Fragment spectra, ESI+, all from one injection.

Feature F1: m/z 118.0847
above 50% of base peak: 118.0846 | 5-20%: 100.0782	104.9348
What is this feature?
Ion formula C5H12NO2+; adduct and structure open. This scan alone may not settle the call. Retention time: 8.3 min.

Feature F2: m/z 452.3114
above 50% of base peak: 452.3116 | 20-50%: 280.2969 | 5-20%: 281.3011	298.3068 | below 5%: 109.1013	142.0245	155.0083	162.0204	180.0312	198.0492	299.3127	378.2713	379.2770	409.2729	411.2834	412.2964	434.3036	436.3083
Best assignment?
A weak lead: LPE O-17:1, C22H46NO6P, [M+H]+. Retention time: 8.2 min.
Peak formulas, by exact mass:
- 452.3116 C22H47NO6P+ (precursor)
- 411.2834 C20H44O6P+ (loss of C2H3N)
- 378.2713 C19H41NO4P+ (loss of C3H6O2)
- 298.3068 C19H40NO+ (loss of C3H7O5P)
- 280.2969 C19H38N+ (loss of C3H9O6P)
- 155.0083 C3H8O5P+

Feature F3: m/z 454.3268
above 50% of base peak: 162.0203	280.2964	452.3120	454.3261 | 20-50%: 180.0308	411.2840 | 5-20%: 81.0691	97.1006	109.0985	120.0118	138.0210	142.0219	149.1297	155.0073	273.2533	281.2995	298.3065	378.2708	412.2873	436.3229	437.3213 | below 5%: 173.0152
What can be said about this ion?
Small ions: 97.1006 C7H13+. Candidate ion formulas, none certain: C22H49NO6P+, score 0.31. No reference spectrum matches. Retention time: 8.1 min.

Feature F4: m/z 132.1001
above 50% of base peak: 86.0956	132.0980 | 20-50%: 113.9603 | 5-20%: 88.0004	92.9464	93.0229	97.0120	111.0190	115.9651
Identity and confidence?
Losses from the precursor: CH2O2 to 86.0956. Small ions: 86.0956 C5H12N+. Possible markers: 86.0956 (leucine or isoleucine immonium). Candidate ion formulas, none certain: C6H14NO2+, score 0.10. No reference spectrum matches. Retention time: 8.3 min.

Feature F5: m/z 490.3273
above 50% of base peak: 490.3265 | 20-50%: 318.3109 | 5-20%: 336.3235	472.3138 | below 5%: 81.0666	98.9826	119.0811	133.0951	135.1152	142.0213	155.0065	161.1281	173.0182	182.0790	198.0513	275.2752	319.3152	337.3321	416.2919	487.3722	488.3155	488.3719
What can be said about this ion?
A weak lead: LPE O-20:3, C25H48NO6P, [M+H]+. This scan alone may not settle the call. Retention time: 8.2 min.
Peak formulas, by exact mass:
- 490.3265 C25H49NO6P+ (precursor)
- 472.3138 C25H47NO5P+ (loss of H2O)
- 416.2919 C22H43NO4P+ (loss of C3H6O2)
- 336.3235 C22H42NO+ (loss of C3H7O5P)
- 318.3109 C22H40N+ (loss of C3H9O6P)
- 182.0790 C9H12NO3+
- 173.0182 C3H10O6P+
- 135.1152 C10H15+

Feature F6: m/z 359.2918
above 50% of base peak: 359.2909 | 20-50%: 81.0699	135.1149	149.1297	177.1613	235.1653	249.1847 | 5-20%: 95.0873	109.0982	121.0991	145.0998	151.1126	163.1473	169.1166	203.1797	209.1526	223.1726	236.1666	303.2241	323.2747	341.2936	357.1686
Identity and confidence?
Ion formula C24H39O2+; adduct and structure open. Retention time: 8.1 min.

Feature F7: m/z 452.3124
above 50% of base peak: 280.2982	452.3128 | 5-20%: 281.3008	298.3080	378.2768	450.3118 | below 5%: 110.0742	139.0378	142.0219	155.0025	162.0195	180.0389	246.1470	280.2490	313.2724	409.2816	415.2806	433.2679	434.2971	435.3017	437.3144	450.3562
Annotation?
Likely the lipid LPE O-17:1 (C22H46NO6P, [M+H]+). Retention time: 8.1 min.
Peak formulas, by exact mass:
- 452.3128 C22H47NO6P+ (precursor)
- 434.2971 C22H45NO5P+ (loss of H2O)
- 378.2768 C19H41NO4P+ (loss of C3H6O2)
- 313.2724 C19H37O3+ (loss of C3H10NO3P)
- 298.3080 C19H40NO+ (loss of C3H7O5P)
- 280.2982 C19H38N+ (loss of C3H9O6P)
- 180.0389 C5H11NO4P+

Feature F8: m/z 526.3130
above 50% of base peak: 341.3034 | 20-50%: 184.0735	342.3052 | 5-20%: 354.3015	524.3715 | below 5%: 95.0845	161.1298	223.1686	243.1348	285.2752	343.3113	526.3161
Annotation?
A weak lead: LPS 18:0, C24H48NO9P, [M+H]+. Retention time: 8.2 min.
Peak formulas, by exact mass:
- 341.3034 C21H41O3+ (loss of C3H8NO6P)
- 285.2752 C18H37O2+
- 184.0735 C12H10NO+

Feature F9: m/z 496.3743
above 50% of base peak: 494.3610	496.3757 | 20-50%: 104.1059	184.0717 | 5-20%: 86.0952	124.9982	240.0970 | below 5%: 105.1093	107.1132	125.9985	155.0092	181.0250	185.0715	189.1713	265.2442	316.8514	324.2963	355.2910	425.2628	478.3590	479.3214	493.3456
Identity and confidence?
Ion formula C25H55NO6P+; adduct and structure open. Class: Glycerophospholipids. Retention time: 8.3 min.
Peak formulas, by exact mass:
- 496.3757 C25H55NO6P+ (precursor)
- 240.0970 C8H19NO5P+
- 184.0717 C5H15NO4P+
- 124.9982 C2H6O4P+
- 104.1059 C5H14NO+
- 86.0952 C5H12N+

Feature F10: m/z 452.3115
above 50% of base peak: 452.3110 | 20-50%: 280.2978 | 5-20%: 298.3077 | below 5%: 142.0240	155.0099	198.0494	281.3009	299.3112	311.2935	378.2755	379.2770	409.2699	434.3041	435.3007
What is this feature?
A weak lead: LPE O-17:1, C22H46NO6P, [M+H]+. Retention time: 8.2 min.
Peak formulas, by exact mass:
- 452.3110 C22H47NO6P+ (precursor)
- 409.2699 C20H42O6P+ (loss of C2H5N)
- 378.2755 C19H41NO4P+ (loss of C3H6O2)
- 298.3077 C19H40NO+ (loss of C3H7O5P)
- 280.2978 C19H38N+ (loss of C3H9O6P)
- 198.0494 C5H13NO5P+

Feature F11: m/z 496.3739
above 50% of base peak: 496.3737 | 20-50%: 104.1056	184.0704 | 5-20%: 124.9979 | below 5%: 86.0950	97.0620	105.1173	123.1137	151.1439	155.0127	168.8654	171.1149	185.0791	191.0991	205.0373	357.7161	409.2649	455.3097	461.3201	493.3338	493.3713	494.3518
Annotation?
Likely the lipid LPC O-17:0 (C25H54NO6P, [M+H]+). Retention time: 8.2 min.
Peak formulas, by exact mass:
- 496.3737 C25H55NO6P+ (precursor)
- 184.0704 C5H15NO4P+
- 171.1149 C13H15+
- 124.9979 C2H6O4P+
- 104.1056 C5H14NO+
- 86.0950 C5H12N+

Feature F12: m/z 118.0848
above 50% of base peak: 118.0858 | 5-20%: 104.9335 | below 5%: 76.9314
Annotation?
Ion formula C5H12NO2+; adduct and structure open. This scan alone may not settle the call. Retention time: 8.3 min.

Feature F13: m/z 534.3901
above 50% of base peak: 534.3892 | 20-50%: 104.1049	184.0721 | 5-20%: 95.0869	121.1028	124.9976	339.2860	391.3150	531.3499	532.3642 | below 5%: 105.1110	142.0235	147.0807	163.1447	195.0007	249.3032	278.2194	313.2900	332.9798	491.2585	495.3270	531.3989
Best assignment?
A weak lead: LPC O-20:2, C28H56NO6P, [M+H]+. Retention time: 8.3 min.
Peak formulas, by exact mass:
- 534.3892 C28H57NO6P+ (precursor)
- 391.3150 C25H43O3+ (loss of C3H14NO3P)
- 339.2860 C21H39O3+ (loss of C7H18NO3P)
- 142.0235 C2H9NO4P+
- 124.9976 C2H6O4P+
- 104.1049 C5H14NO+

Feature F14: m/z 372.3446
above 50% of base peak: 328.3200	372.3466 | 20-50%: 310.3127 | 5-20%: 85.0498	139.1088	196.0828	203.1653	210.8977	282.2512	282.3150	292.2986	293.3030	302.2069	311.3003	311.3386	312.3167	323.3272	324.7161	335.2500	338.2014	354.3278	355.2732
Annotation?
Ion formula probably C22H46NO3+. Retention time: 8.2 min.

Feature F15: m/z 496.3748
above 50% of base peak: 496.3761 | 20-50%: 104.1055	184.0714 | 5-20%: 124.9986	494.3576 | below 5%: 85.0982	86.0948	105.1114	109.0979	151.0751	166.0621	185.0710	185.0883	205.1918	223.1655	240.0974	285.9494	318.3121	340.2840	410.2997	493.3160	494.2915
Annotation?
Likely the lipid LPC O-17:0 (C25H54NO6P, [M+H]+). Retention time: 8.2 min.
Peak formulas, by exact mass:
- 496.3761 C25H55NO6P+ (precursor)
- 184.0714 C5H15NO4P+
- 124.9986 C2H6O4P+
- 104.1055 C5H14NO+
- 86.0948 C5H12N+

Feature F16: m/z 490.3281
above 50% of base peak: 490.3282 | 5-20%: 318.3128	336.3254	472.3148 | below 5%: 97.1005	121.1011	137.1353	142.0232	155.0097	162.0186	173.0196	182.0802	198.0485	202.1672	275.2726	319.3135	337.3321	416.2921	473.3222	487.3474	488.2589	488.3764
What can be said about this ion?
A weak lead: LPE O-20:3, C25H48NO6P, [M+H]+. This scan alone may not settle the call. Retention time: 8.2 min.
Peak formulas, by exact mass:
- 490.3282 C25H49NO6P+ (precursor)
- 472.3148 C25H47NO5P+ (loss of H2O)
- 416.2921 C22H43NO4P+ (loss of C3H6O2)
- 336.3254 C22H42NO+ (loss of C3H7O5P)
- 318.3128 C22H40N+ (loss of C3H9O6P)
- 275.2726 C20H35+
- 182.0802 C9H12NO3+
- 173.0196 C3H10O6P+
- 121.1011 C9H13+
- 97.1005 C7H13+

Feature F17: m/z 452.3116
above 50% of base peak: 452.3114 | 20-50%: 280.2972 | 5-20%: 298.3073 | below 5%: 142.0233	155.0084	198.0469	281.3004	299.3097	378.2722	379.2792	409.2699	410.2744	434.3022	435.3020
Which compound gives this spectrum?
A weak lead: LPE O-17:1, C22H46NO6P, [M+H]+. Retention time: 8.2 min.
Peak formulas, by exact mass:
- 452.3114 C22H47NO6P+ (precursor)
- 434.3022 C22H45NO5P+ (loss of H2O)
- 409.2699 C20H42O6P+ (loss of C2H5N)
- 378.2722 C19H41NO4P+ (loss of C3H6O2)
- 298.3073 C19H40NO+ (loss of C3H7O5P)
- 280.2972 C19H38N+ (loss of C3H9O6P)
- 155.0084 C3H8O5P+

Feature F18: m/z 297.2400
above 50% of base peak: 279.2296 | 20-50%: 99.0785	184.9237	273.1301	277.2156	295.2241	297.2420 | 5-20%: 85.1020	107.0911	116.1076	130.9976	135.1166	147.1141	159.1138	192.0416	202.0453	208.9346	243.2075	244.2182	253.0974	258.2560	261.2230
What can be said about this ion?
Ion formula C18H33O3+; adduct and structure open. Much of the strong signal is not assigned to this ion. Retention time: 8.2 min.

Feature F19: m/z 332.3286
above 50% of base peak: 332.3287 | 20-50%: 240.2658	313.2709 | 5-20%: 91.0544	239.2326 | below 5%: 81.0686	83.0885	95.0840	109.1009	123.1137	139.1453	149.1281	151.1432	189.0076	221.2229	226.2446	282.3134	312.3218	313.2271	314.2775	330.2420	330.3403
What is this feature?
Ion formula probably C23H42N+. Retention time: 8.2 min.

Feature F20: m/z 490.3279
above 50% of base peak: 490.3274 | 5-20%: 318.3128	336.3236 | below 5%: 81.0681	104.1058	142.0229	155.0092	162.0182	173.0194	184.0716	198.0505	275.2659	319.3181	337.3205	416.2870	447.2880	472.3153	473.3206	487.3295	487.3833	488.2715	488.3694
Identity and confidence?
A weak lead: LPE O-20:3, C25H48NO6P, [M+H]+. Retention time: 8.3 min.
Peak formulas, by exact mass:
- 490.3274 C25H49NO6P+ (precursor)
- 472.3153 C25H47NO5P+ (loss of H2O)
- 416.2870 C22H43NO4P+ (loss of C3H6O2)
- 336.3236 C22H42NO+ (loss of C3H7O5P)
- 318.3128 C22H40N+ (loss of C3H9O6P)
- 198.0505 C5H13NO5P+
- 184.0716 C5H15NO4P+
- 173.0194 C3H10O6P+
- 155.0092 C3H8O5P+
- 104.1058 C5H14NO+
- 81.0681 C6H9+

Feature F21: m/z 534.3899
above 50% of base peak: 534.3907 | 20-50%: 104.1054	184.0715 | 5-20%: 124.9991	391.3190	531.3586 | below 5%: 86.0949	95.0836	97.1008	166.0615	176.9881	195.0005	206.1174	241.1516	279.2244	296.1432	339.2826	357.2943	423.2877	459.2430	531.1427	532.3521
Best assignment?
Likely the lipid LPC O-20:2 (C28H56NO6P, [M+H]+). Retention time: 8.3 min.
Peak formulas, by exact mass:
- 534.3907 C28H57NO6P+ (precursor)
- 391.3190 C25H43O3+ (loss of C3H14NO3P)
- 241.1516 C10H26O4P+
- 206.1174 C12H16NO2+
- 184.0715 C5H15NO4P+
- 166.0615 C5H13NO3P+
- 124.9991 C2H6O4P+
- 104.1054 C5H14NO+
- 97.1008 C7H13+
- 95.0836 C7H11+
- 86.0949 C5H12N+

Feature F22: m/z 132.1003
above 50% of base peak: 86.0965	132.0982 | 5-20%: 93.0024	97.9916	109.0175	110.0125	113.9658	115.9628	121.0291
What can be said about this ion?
Small ions: 86.0965 C5H12N+. Possible markers: 86.0965 (leucine or isoleucine immonium). Candidate ion formulas, none certain: C6H14NO2+, score 0.44. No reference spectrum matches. Retention time: 8.3 min.

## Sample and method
Species: Mus musculus
Acquired on: maXis
Study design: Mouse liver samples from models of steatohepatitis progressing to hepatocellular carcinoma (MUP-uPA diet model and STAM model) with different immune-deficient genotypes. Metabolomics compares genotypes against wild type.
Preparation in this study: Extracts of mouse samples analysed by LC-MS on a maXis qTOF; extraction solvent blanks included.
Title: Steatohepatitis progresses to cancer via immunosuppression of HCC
